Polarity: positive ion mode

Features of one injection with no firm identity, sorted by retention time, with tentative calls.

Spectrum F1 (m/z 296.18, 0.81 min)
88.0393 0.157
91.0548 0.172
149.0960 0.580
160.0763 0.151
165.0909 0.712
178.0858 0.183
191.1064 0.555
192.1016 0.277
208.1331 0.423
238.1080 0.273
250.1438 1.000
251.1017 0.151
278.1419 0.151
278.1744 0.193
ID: Fragments with one fitting formula: 149.0960 C10H13O+, 91.0548 C7H7+, 88.0393 C3H6NO2+.

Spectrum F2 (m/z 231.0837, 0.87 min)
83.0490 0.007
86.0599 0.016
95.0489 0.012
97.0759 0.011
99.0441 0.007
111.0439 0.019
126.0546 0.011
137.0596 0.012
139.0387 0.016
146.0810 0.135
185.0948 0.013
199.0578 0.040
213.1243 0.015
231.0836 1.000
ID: Fragments with one fitting formula: 126.0546 C6H8NO2+, 97.0759 C5H9N2+, 95.0489 C6H7O+, 86.0599 C4H8NO+.

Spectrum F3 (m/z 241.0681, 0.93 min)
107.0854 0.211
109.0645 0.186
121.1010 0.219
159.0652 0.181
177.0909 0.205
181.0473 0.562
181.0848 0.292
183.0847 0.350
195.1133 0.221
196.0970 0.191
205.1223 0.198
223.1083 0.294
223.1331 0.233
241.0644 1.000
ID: Fragments with one fitting formula: 159.0652 C7H11O4+, 109.0645 C7H9O+.

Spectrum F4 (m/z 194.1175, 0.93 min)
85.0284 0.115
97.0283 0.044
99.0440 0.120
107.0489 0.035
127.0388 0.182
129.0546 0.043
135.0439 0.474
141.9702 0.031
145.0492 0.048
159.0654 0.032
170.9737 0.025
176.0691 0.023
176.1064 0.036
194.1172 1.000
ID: Fragments with one fitting formula: 107.0489 C7H7O+, 99.0440 C5H7O2+, 97.0283 C5H5O2+, 85.0284 C4H5O2+.

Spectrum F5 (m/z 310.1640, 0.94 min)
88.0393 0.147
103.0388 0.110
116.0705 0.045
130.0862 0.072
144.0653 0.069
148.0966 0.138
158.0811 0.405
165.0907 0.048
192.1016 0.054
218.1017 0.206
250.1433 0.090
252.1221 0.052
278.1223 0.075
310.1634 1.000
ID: Fragments with one fitting formula: 158.0811 C7H12NO3+, 148.0966 C6H14NO3+, 144.0653 C6H10NO3+, 130.0862 C6H12NO2+, 116.0705 C5H10NO2+, 103.0388 C4H7O3+, 88.0393 C3H6NO2+.

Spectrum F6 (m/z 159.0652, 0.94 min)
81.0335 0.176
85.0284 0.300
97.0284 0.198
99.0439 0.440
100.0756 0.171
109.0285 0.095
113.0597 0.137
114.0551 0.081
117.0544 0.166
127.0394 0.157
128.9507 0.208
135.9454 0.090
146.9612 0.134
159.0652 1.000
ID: Fragments with one fitting formula: 127.0394 C6H7O3+, 117.0544 C5H9O3+, 114.0551 C5H8NO2+, 113.0597 C6H9O2+, 99.0439 C5H7O2+, 97.0284 C5H5O2+, 85.0284 C4H5O2+, 81.0335 C5H5O+.

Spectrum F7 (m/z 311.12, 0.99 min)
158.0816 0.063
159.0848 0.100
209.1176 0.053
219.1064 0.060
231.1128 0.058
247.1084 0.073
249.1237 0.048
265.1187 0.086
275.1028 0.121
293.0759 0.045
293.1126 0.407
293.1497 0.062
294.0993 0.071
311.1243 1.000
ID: Fragments with one fitting formula: 158.0816 C7H12NO3+.

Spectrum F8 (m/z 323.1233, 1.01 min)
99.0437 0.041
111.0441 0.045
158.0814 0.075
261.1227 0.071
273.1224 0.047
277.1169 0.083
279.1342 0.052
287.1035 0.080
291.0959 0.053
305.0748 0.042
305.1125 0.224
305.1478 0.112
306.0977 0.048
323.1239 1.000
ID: Fragments with one fitting formula: 158.0814 C7H12NO3+, 111.0441 C6H7O2+, 99.0437 C5H7O2+.
